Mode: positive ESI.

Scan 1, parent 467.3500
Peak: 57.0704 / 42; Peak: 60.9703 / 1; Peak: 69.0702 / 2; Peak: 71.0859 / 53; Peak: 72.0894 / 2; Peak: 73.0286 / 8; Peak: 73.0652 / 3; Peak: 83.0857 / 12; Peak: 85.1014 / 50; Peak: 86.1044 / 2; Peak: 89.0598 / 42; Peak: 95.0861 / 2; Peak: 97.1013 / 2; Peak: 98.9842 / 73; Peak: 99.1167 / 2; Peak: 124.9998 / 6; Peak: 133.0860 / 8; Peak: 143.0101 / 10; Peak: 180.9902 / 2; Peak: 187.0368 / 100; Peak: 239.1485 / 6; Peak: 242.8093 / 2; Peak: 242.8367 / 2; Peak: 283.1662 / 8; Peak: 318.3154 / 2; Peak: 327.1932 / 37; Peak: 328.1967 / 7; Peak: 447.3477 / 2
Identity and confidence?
Tentative composition C24H52O6P+. (p = 0.54). Elutes at 5.8 min.
Assigned peaks: 57.0704: C4H9+; 71.0859: C5H11+; 73.0286: C3H5O2+; 83.0857: C6H11+; 85.1014: C6H13+; 98.9842: H4O4P+; 124.9998: C2H6O4P+; 143.0101: C2H8O5P+; 187.0368: C4H12O6P+; 283.1662: C12H28O5P+; 327.1932: C14H32O6P+
Ranked candidates for C24H51O6P [M+H]+: bis(2-decoxyethyl) hydrogen phosphate, CCCCCCCCCCOCCOP(=O)(O)OCCOCCCCCCCCCC 0.30; not listed 0.70

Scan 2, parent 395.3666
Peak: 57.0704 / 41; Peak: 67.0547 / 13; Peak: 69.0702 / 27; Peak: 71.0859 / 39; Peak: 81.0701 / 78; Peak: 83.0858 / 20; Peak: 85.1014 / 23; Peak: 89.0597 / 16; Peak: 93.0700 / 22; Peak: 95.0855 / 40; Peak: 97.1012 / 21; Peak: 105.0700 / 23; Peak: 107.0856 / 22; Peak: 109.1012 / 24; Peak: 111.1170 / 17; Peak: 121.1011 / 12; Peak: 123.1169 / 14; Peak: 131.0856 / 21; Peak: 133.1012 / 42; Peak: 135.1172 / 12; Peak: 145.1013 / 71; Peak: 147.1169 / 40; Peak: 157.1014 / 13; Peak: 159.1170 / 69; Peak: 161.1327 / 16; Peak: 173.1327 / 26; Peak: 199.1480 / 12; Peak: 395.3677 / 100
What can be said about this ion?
Likely formula C29H50O2 ([M+H-2H2O]+, ion C29H47+). Class: Steroids and steroid derivatives. (p = 0.86). Elutes at 5.8 min.
Assigned peaks: 57.0704: C4H9+; 67.0547: C5H7+; 69.0702: C5H9+; 71.0859: C5H11+; 81.0701: C6H9+; 83.0858: C6H11+; 85.1014: C6H13+; 93.0700: C7H9+; 95.0855: C7H11+; 97.1012: C7H13+; 105.0700: C8H9+; 107.0856: C8H11+; 109.1012: C8H13+; 111.1170: C8H15+; 121.1011: C9H13+; 123.1169: C9H15+; 131.0856: C10H11+; 133.1012: C10H13+; 135.1172: C10H15+; 145.1013: C11H13+; 147.1169: C11H15+; 157.1014: C12H13+; 159.1170: C12H15+; 161.1327: C12H17+; 173.1327: C13H17+; 199.1480: C15H19+; 395.3677: precursor

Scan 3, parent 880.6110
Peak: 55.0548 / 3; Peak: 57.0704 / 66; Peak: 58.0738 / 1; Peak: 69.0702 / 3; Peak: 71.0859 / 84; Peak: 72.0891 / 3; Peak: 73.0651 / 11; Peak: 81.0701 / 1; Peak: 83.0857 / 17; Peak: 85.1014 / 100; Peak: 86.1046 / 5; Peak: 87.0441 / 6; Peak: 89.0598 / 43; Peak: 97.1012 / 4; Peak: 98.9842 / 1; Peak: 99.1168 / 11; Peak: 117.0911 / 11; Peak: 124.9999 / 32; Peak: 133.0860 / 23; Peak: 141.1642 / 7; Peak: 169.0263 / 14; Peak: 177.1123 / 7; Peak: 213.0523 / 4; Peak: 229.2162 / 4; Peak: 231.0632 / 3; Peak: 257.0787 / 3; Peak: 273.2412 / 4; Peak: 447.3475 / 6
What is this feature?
By mass alone: 141.1642 C10H21+, 99.1168 C7H15+, 89.0598 C4H9O2+, 87.0441 C4H7O2+, 85.1014 C6H13+, 83.0857 C6H11+, 73.0651 C4H9O+, 71.0859 C5H11+, 57.0704 C4H9+. Often a marker: 89.0598 (polyethylene glycol unit); isomers are possible. Elutes at 5.8 min.

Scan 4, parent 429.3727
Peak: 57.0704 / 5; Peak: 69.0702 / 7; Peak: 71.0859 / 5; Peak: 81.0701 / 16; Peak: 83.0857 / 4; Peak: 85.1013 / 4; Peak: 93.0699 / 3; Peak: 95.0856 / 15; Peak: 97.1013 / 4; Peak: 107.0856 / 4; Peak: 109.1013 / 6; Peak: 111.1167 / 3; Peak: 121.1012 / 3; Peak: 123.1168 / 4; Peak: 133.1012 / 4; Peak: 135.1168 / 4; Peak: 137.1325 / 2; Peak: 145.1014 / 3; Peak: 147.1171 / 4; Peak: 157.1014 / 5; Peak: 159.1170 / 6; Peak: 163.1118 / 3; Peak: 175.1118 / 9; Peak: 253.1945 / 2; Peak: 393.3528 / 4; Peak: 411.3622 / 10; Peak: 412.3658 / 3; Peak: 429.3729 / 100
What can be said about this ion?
[M+H]+ of C29H48O2; a weak lead is CCC(CCC(C)C1CCC2C3C(=O)C=C4CC(O)CCC4(C)C3CCC12C)C(C)C or something close to it. Class: Steroids and steroid derivatives. (p = 0.50). Elutes at 5.9 min.
Assigned peaks: 57.0704: C4H9+; 69.0702: C5H9+; 71.0859: C5H11+; 81.0701: C6H9+; 83.0857: C6H11+; 85.1013: C6H13+; 93.0699: C7H9+; 95.0856: C7H11+; 97.1013: C7H13+; 107.0856: C8H11+; 109.1013: C8H13+; 111.1167: C8H15+; 121.1012: C9H13+; 123.1168: C9H15+; 133.1012: C10H13+; 135.1168: C10H15+; 137.1325: C10H17+; 145.1014: C11H13+; 147.1171: C11H15+; 157.1014: C12H13+; 159.1170: C12H15+; 163.1118: C11H15O+; 175.1118: C12H15O+; 393.3528: C29H45+ (2 H2O lost); 411.3622: C29H47O+ (H2O lost); 429.3729: precursor
Ranked candidates for C29H48O2 [M+H]+: CCC(CCC(C)C1CCC2C3C(=O)C=C4CC(O)CCC4(C)C3CCC12C)C(C)C 0.24; 6alpha-hydroxystigmast-4-en-3-one, CCC(CCC(C)C1CCC2C3CC(O)C4=CC(=O)CCC4(C)C3CCC12C)C(C)C 0.10; CCC(CCC(C)C1CCC2C3C(C=O)=C4CC(O)CCC4(C)C3CCC12C)C(C)C 0.05; not listed 0.61

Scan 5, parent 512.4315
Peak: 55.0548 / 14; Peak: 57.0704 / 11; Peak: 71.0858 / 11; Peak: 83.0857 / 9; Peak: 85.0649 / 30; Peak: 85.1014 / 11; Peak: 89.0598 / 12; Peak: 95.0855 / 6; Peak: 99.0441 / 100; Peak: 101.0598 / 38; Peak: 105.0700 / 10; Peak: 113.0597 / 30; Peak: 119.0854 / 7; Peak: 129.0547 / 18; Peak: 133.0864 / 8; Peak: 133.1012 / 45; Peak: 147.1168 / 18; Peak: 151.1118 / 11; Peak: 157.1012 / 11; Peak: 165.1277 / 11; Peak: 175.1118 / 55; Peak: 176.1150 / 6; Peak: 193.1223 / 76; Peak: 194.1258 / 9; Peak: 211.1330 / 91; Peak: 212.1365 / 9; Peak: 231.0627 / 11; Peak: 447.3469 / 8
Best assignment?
Likely formula C30H54O5 ([M+NH4]+, ion C30H58NO5+). (p = 0.76). Elutes at 5.9 min.
Assigned peaks: 55.0548: C4H7+; 57.0704: C4H9+; 71.0858: C5H11+; 83.0857: C6H11+; 85.0649: C5H9O+; 85.1014: C6H13+; 95.0855: C7H11+; 99.0441: C5H7O2+; 101.0598: C5H9O2+; 105.0700: C8H9+; 113.0597: C6H9O2+; 119.0854: C9H11+; 129.0547: C6H9O3+; 133.1012: C10H13+; 147.1168: C11H15+; 151.1118: C10H15O+; 157.1012: C12H13+; 165.1277: C11H17O+; 175.1118: C12H15O+; 193.1223: C12H17O2+; 211.1330: C12H19O3+

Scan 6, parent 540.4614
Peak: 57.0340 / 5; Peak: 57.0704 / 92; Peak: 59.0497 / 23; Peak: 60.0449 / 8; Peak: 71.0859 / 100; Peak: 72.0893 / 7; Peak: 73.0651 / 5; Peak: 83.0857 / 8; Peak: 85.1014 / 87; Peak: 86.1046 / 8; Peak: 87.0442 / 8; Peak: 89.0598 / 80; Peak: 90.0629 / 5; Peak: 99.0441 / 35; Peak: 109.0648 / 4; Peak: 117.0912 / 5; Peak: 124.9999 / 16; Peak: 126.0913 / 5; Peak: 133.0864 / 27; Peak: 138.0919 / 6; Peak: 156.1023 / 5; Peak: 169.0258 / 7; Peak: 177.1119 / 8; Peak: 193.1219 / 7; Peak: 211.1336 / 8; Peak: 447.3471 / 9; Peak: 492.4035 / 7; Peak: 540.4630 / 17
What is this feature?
Tentative composition C32H62NO5+. Another ion of the same compound would help confirm this. (p = 0.70). Elutes at 5.9 min.
Assigned peaks: 57.0340: C3H5O+; 57.0704: C4H9+; 59.0497: C3H7O+; 71.0859: C5H11+; 73.0651: C4H9O+; 83.0857: C6H11+; 85.1014: C6H13+; 87.0442: C4H7O2+; 99.0441: C5H7O2+; 109.0648: C7H9O+; 117.0912: C6H13O2+; 156.1023: C8H14NO2+; 193.1219: C12H17O2+; 211.1336: C12H19O3+; 492.4035: C30H54NO4+ (C2H8O lost); 540.4630: precursor

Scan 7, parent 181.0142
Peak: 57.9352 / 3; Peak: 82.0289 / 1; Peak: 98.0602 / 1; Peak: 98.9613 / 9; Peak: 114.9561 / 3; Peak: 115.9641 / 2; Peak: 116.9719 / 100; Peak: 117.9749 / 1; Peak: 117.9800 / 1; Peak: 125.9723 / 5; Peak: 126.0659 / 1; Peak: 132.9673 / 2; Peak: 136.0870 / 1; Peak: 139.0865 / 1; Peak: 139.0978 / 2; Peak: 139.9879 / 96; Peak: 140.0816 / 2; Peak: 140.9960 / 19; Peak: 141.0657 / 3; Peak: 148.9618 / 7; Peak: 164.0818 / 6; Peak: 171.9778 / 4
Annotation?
Likely inorganic or metal-containing ion. (p = 0.80). Elutes at 5.9 min.

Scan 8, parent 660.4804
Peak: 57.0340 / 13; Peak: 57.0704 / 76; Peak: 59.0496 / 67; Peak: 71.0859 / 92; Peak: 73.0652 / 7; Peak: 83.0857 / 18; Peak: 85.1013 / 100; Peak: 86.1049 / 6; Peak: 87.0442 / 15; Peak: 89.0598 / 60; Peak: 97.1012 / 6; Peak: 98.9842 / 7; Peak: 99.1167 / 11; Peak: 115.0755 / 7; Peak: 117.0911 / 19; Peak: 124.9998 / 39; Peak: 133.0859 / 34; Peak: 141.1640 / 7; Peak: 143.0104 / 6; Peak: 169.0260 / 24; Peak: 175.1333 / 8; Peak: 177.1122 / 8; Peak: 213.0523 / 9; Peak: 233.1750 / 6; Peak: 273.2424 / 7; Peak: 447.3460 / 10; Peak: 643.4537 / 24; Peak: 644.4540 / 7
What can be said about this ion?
Likely formula C32H67O10P ([M+NH4]+, ion C32H71NO10P+). (p = 0.78). Elutes at 5.9 min.
Assigned peaks: 57.0340: C3H5O+; 57.0704: C4H9+; 59.0496: C3H7O+; 71.0859: C5H11+; 73.0652: C4H9O+; 83.0857: C6H11+; 85.1013: C6H13+; 87.0442: C4H7O2+; 89.0598: C4H9O2+; 97.1012: C7H13+; 98.9842: H4O4P+; 99.1167: C7H15+; 115.0755: C6H11O2+; 117.0911: C6H13O2+; 124.9998: C2H6O4P+; 133.0859: C6H13O3+; 141.1640: C10H21+; 143.0104: C2H8O5P+; 169.0260: C4H10O5P+; 175.1333: C9H19O3+; 177.1122: C8H17O4+; 213.0523: C6H14O6P+; 233.1750: C12H25O4+; 273.2424: C16H33O3+; 643.4537: C32H68O10P+ (NH3 lost); 644.4540: C31H67NO10P+ (CH4 lost)
Ranked candidates for C32H67O10P [M+NH4]+: bis[2-[2-(2-decoxyethoxy)ethoxy]ethyl] hydrogen phosphate, CCCCCCCCCCOCCOCCOCCOP(=O)(O)OCCOCCOCCOCCCCCCCCCC 0.43; not listed 0.57

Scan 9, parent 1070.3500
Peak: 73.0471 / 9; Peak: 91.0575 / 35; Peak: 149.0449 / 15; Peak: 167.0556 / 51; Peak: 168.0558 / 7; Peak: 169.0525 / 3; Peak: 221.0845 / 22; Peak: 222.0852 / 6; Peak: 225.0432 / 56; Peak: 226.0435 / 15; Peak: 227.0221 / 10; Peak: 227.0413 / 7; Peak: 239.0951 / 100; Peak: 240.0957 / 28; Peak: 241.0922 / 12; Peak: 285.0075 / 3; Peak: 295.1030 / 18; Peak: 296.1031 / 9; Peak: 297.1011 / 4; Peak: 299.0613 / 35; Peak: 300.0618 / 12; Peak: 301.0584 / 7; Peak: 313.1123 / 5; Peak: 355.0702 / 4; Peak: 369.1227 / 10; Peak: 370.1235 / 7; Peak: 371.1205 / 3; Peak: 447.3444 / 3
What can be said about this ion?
Likely siloxane background ion. (p = 0.95). Elutes at 6.0 min.

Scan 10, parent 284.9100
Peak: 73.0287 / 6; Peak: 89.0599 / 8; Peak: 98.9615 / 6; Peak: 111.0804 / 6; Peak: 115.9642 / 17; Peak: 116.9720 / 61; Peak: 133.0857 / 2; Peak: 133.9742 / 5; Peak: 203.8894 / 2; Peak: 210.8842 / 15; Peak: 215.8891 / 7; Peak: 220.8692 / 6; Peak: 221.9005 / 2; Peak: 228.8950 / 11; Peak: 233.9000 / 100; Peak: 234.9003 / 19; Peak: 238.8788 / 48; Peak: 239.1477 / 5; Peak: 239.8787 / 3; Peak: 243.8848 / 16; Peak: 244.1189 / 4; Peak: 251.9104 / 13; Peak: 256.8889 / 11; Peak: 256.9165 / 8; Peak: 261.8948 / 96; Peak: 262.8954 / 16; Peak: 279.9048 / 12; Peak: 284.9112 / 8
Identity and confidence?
Likely inorganic or metal-containing ion. (p = 0.80). Elutes at 6.0 min.

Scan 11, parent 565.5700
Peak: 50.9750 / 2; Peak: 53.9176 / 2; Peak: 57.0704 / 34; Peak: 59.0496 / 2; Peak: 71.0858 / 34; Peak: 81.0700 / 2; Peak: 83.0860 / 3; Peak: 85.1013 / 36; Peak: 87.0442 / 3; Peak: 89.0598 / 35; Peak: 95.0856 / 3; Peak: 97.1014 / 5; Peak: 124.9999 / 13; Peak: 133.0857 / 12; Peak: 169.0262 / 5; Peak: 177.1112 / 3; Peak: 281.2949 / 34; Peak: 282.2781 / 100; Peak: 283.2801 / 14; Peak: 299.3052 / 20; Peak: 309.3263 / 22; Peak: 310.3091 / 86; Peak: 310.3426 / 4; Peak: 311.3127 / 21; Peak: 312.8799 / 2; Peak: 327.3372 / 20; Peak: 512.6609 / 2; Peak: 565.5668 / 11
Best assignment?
[M+H]+ of C36H72N2O2; probably N-[2-(hexadecanoylamino)ethyl]octadecanamide, CCCCCCCCCCCCCCCCCC(=O)NCCNC(=O)CCCCCCCCCCCCCCC or a near isomer. (p = 0.70). Elutes at 6.1 min.
Assigned peaks: 57.0704: C4H9+; 71.0858: C5H11+; 85.1013: C6H13+; 97.1014: C7H13+; 281.2949: C18H37N2+; 282.2781: C18H36NO+; 299.3052: C18H39N2O+; 309.3263: C20H41N2+; 310.3091: C20H40NO+; 327.3372: C20H43N2O+; 565.5668: precursor
Ranked candidates for C36H72N2O2 [M+H]+: N-[2-(hexadecanoylamino)ethyl]octadecanamide, CCCCCCCCCCCCCCCCCC(=O)NCCNC(=O)CCCCCCCCCCCCCCC 0.70; not listed 0.30

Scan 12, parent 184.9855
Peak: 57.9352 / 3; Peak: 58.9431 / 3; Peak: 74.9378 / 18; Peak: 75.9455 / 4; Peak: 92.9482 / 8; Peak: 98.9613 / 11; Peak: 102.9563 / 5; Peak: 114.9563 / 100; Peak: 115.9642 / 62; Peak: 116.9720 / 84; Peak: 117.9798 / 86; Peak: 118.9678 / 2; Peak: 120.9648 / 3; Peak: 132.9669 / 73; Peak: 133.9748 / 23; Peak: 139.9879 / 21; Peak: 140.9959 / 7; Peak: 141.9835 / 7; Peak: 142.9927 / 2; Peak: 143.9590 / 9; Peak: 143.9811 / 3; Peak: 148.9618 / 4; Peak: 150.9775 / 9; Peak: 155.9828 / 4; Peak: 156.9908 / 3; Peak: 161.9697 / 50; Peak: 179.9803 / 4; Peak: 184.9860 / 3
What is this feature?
Likely inorganic or metal-containing ion. (p = 0.80). Elutes at 6.1 min.

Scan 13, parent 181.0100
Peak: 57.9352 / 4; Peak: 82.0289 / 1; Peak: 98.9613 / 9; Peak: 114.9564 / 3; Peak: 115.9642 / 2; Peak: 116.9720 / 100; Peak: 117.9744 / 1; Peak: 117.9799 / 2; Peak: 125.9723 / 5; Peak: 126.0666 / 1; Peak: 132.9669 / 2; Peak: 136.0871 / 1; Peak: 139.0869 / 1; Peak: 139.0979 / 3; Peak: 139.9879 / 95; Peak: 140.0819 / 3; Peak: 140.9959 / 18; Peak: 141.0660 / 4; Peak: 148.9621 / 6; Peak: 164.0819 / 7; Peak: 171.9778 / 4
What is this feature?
Likely inorganic or metal-containing ion. A better scan would help confirm this. (p = 0.78). Elutes at 6.1 min.

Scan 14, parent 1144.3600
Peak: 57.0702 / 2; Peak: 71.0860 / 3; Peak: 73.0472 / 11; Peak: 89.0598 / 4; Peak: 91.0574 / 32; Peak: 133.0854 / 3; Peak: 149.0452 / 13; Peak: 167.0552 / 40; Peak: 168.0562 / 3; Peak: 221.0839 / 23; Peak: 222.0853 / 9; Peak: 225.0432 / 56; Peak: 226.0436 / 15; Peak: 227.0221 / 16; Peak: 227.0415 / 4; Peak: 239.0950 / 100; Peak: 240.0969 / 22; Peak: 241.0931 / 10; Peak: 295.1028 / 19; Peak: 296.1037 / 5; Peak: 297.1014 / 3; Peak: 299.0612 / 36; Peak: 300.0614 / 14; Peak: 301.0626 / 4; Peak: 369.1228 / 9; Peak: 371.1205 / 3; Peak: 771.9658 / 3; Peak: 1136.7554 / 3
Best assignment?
Likely siloxane background ion. (p = 0.95). Elutes at 6.2 min.

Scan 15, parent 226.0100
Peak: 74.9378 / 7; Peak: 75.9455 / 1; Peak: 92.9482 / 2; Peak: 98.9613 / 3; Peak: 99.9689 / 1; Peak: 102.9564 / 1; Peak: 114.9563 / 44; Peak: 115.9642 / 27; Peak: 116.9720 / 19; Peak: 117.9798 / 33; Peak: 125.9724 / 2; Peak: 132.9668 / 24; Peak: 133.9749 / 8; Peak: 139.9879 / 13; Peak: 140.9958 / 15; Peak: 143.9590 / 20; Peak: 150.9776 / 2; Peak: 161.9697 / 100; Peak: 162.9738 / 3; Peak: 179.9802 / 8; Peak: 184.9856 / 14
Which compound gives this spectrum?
Likely inorganic or metal-containing ion. (p = 0.80). Elutes at 6.2 min.

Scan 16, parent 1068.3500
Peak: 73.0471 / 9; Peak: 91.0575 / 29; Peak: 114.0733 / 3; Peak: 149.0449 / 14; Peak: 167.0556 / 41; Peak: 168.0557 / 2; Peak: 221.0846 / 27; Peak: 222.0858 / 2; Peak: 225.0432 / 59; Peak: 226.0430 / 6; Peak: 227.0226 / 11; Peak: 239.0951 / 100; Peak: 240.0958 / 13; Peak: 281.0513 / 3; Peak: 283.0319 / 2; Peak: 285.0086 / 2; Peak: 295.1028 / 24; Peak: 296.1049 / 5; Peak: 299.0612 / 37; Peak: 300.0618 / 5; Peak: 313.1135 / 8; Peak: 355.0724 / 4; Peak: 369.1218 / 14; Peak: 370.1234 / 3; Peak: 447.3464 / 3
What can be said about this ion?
Likely siloxane background ion. (p = 0.95). Elutes at 6.2 min.

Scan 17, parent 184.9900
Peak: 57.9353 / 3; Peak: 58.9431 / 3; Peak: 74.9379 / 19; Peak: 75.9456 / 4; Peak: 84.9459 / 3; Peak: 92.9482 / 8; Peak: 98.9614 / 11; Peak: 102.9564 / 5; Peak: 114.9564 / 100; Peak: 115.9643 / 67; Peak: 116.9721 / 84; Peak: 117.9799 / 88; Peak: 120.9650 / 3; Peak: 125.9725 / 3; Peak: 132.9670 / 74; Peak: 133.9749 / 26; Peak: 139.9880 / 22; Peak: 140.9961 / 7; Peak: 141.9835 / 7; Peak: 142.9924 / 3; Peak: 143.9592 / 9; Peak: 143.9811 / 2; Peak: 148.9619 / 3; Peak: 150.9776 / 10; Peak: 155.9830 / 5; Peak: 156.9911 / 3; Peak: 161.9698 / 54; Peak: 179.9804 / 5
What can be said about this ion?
Likely inorganic or metal-containing ion. (p = 0.80). Elutes at 6.3 min.

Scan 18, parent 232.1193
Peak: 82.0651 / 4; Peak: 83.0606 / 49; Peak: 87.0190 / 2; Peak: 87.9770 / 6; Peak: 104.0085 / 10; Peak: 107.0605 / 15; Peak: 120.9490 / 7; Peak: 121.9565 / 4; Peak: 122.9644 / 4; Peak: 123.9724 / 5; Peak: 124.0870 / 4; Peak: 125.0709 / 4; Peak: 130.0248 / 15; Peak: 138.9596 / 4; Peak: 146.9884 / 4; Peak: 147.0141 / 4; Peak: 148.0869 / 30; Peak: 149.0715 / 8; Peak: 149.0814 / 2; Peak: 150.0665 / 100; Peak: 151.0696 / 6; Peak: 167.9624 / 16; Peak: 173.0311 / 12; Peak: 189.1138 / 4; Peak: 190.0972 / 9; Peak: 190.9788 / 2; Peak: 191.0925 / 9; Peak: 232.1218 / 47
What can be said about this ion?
Likely formula C11H13N5O ([M+H]+, ion C11H14N5O+). (p = 0.83). Elutes at 6.3 min.
Assigned peaks: 82.0651: C5H8N+; 83.0606: C4H7N2+; 107.0605: C6H7N2+; 124.0870: C6H10N3+; 125.0709: C6H9N2O+; 148.0869: C8H10N3+ (C3H4N2O lost); 149.0715: C8H9N2O+ (C3H5N3 lost); 150.0665: C7H8N3O+ (C4H6N2 lost); 189.1138: C10H13N4+ (HNCO lost); 190.0972: C10H12N3O+ (CH2N2 lost); 191.0925: C9H11N4O+ (C2H3N lost); 232.1218: precursor

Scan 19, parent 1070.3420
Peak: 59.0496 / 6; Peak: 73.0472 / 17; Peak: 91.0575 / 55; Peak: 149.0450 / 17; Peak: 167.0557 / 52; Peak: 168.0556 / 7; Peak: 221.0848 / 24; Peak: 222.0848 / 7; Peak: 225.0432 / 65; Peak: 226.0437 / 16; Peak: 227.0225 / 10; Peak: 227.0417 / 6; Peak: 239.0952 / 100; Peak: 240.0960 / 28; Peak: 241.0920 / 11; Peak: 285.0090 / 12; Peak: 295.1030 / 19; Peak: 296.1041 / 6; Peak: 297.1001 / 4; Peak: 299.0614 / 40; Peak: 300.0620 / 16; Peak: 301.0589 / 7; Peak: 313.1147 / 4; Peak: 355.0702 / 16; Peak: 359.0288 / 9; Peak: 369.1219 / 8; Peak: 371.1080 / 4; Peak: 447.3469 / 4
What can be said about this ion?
Likely siloxane background ion. (p = 0.95). Elutes at 6.4 min.

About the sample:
Mass spectrometer: Q Exactive
Run type: medium control
Extract: ethanol-water (9:1)
Method: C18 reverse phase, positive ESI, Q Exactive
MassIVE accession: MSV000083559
